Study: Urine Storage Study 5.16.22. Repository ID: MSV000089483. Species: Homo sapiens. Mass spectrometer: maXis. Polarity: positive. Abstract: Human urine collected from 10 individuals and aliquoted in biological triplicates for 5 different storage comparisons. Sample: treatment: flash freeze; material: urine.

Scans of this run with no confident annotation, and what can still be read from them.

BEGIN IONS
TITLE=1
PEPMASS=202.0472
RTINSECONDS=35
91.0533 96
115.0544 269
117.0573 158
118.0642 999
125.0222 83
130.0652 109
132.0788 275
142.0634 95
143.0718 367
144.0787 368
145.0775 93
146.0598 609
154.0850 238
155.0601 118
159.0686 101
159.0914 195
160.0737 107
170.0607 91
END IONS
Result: Likely Hippuric acid, O=C(O)CNC(=O)c1ccccc1 (C9H9NO3, [M+Na]+). This ion alone may not settle the call. Estimated probability 0.75.
Peak formulas, by exact mass: 91.0533 C7H7+; 115.0544 C9H7+; 117.0573 C8H7N+•; 118.0642 C8H8N+; 125.0222 C6H5O3+

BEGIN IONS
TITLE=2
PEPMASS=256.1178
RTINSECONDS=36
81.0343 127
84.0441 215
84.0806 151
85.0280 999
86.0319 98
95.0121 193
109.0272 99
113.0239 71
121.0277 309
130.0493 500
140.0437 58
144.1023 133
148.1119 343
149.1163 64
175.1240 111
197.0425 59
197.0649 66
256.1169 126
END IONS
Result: Tentatively 2-furoylcarnitine, C[N+](C)(C)CC(CC(=O)[O-])OC(=O)c1ccco1 (C12H17NO5, [M+H]+). Estimated probability 0.54.
Ranked candidates for C12H17NO5 [M+H]+: 2-furoylcarnitine, C[N+](C)(C)CC(CC(=O)[O-])OC(=O)c1ccco1, p=0.54; other, p=0.46
Peak formulas, by exact mass: 84.0441 C4H6NO+; 84.0806 C5H10N+; 85.0280 C4H5O2+; 95.0121 C5H3O2+; 109.0272 C6H5O2+; 113.0239 C5H5O3+; 121.0277 C7H5O2+; 130.0493 C5H8NO3+; 144.1023 C7H14NO2+; 148.1119 C10H14N+; 256.1169 C12H18NO5+ precursor

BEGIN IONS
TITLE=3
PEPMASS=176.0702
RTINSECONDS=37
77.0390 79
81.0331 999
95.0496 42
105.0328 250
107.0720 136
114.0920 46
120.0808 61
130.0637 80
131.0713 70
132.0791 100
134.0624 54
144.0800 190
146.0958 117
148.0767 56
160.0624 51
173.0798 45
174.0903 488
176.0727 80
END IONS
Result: Ion C10H10NO2+, likely [M+H]+ of C10H9NO2; structure open. Estimated probability 0.87.
Ranked candidates for C10H9NO2 [M+H]+: O=Cc1cccn1Cc1ccco1, p=0.41; 1-(furan-2-yl)-N-(furan-2-ylmethyl)methanimine, C(=NCc1ccco1)c1ccco1, p=0.03; other, p=0.56
Peak formulas, by exact mass: 77.0390 C6H5+; 81.0331 C5H5O+; 95.0496 C6H7O+; 105.0328 C7H5O+; 107.0720 C7H9N+•; 120.0808 C8H10N+

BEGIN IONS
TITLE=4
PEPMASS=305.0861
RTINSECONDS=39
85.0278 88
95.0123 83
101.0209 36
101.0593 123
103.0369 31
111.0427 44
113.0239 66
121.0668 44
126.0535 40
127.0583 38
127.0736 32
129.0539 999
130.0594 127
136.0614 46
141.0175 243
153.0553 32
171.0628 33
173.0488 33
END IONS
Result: Ion formula probably C12H17O9+. A better scan would help confirm this. Estimated probability 0.69.
Peak formulas, by exact mass: 85.0278 C4H5O2+; 95.0123 C5H3O2+; 101.0593 C5H9O2+; 111.0427 C6H7O2+; 113.0239 C5H5O3+; 129.0539 C6H9O3+; 141.0175 C6H5O4+

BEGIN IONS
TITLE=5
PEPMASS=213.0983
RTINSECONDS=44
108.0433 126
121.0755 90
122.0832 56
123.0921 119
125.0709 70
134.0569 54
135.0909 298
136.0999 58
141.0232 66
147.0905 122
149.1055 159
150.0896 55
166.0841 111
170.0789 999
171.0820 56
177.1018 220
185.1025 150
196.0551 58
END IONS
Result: Tentatively CN(C=O)c1c(N)n(C)c(=O)n(C)c1=O (C8H12N4O3, [M+H]+). Estimated probability 0.62.
Ranked candidates for C8H12N4O3 [M+H]+: CN(C=O)c1c(N)n(C)c(=O)n(C)c1=O, p=0.62; other, p=0.38
Peak formulas, by exact mass: 108.0433 C6H6NO+; 121.0755 C7H9N2+; 123.0921 C7H11N2+; 125.0709 C6H9N2O+; 166.0841 C7H10N4O+•; 170.0789 C6H10N4O2+•; 185.1025 C7H13N4O2+

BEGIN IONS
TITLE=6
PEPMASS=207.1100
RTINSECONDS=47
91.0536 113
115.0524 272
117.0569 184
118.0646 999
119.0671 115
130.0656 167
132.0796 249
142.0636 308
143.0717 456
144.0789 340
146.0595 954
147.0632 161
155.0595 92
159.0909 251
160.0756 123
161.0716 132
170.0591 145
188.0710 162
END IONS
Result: Ion formula C9H16N2NaO2+; adduct and structure open. This ion alone may not settle the call.

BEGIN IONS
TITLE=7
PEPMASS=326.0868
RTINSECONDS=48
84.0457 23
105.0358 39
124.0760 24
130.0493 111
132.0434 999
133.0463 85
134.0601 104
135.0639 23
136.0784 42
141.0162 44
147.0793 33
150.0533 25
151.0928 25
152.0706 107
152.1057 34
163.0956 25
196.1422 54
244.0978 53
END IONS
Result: Ion C14H16NO8+, likely [M+H]+ of C14H15NO8; structure open. Estimated probability 0.90.
Ranked candidates for C14H15NO8 [M+H]+: O=C1Nc2ccccc2C1OC1OC(C(=O)O)C(O)C(O)C1O (in silico), p=0.20; Dihyroxy-1H-indole glucuronide I, O=C(O)C1OC(Oc2cc3[nH]ccc3cc2O)C(O)C(O)C1O, p=0.04; other, p=0.76
Peak formulas, by exact mass: 130.0493 C5H8NO3+; 132.0434 C8H6NO+; 134.0601 C8H8NO+; 152.0706 C8H10NO2+

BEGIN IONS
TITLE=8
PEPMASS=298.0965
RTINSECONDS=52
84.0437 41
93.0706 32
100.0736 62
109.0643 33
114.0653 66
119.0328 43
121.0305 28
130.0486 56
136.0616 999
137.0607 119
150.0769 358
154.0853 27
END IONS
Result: Likely 5'-methylthioadenosine, CSCC1OC(n2cnc3c(N)ncnc32)C(O)C1O or a close isomer (C11H15N5O3S, [M+H]+). Estimated probability 0.74.
Ranked candidates for C11H15N5O3S [M+H]+: 5'-methylthioadenosine, CSCC1OC(n2cnc3c(N)ncnc32)C(O)C1O, p=0.38; other, p=0.62
Peak formulas, by exact mass: 84.0437 C4H6NO+; 114.0653 C4H8N3O+; 130.0486 C5H8NO3+; 136.0616 C5H6N5+; 150.0769 C6H8N5+

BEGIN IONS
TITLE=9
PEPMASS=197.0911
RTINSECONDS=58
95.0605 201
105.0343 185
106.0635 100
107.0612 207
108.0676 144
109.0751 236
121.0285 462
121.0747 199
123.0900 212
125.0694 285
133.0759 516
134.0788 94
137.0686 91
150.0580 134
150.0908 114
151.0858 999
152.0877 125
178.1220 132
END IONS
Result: Ion formula probably C9H13N2O3+. Estimated probability 0.70.
Peak formulas, by exact mass: 95.0605 C5H7N2+; 108.0676 C6H8N2+•; 109.0751 C6H9N2+; 121.0285 C7H5O2+; 121.0747 C7H9N2+; 133.0759 C8H9N2+; 151.0858 C8H11N2O+

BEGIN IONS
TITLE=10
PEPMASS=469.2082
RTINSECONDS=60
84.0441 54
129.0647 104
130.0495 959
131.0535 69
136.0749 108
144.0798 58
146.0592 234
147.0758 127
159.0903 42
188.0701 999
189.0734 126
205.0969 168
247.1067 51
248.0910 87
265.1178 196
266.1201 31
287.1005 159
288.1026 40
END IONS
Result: Ion formula probably C24H29N4O6+. Estimated probability 0.76.
Peak formulas, by exact mass: 84.0441 C4H6NO+; 129.0647 C5H9N2O2+; 130.0495 C5H8NO3+; 136.0749 C8H10NO+; 144.0798 C10H10N+; 146.0592 C9H8NO+; 147.0758 C5H11N2O3+; 159.0903 C10H11N2+; 188.0701 C11H10NO2+; 205.0969 C11H13N2O2+; 247.1067 C13H15N2O3+; 248.0910 C13H14NO4+; 265.1178 C13H17N2O4+; 287.1005 C15H15N2O4+

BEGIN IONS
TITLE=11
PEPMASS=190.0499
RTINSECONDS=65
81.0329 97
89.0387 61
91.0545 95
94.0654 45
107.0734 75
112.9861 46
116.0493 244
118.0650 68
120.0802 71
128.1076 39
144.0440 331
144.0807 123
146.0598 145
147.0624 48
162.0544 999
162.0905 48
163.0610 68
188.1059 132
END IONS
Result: Ion C10H8NO3+, likely [M+H]+ of C10H7NO3; structure open. Estimated probability 0.89.
Peak formulas, by exact mass: 81.0329 C5H5O+; 89.0387 C7H5+; 91.0545 C7H7+; 116.0493 C8H6N+; 118.0650 C8H8N+; 144.0440 C9H6NO+; 146.0598 C9H8NO+; 162.0544 C9H8NO2+

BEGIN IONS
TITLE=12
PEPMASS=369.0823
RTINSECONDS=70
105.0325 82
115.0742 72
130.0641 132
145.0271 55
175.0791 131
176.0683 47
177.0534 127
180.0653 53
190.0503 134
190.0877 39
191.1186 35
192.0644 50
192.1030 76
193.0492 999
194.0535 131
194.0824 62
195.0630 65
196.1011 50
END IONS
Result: Neutral losses: C6H8O6 to 193.0492. By mass alone: 130.0641 C9H8N+.

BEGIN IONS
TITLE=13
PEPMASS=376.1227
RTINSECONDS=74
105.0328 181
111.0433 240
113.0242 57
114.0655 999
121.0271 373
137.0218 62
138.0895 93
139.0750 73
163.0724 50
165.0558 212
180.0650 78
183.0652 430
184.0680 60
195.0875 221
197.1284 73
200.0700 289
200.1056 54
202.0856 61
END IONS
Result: Ion formula probably C15H22NO10+. Estimated probability 0.81.
Peak formulas, by exact mass: 105.0328 C7H5O+; 111.0433 C6H7O2+; 121.0271 C7H5O2+; 139.0750 C8H11O2+; 180.0650 C9H10NO3+; 183.0652 C9H11O4+; 195.0875 C10H13NO3+•; 200.0700 C12H10NO2+; 200.1056 C13H14NO+; 202.0856 C12H12NO2+

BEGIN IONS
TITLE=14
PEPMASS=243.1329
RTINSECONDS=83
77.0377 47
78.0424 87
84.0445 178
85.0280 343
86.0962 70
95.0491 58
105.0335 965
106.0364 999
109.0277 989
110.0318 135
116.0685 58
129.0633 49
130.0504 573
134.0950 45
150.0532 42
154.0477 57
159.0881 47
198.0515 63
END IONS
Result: Ion formula probably C11H19N2O4+. Estimated probability 0.66.
Peak formulas, by exact mass: 77.0377 C6H5+; 84.0445 C4H6NO+; 85.0280 C4H5O2+; 86.0962 C5H12N+; 95.0491 C6H7O+; 105.0335 C7H5O+; 109.0277 C6H5O2+; 130.0504 C5H8NO3+

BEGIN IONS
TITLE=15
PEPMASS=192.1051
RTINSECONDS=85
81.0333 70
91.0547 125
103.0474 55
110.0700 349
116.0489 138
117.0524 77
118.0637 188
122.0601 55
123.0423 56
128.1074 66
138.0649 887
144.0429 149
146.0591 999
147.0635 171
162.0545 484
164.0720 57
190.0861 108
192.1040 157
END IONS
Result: Unassigned.
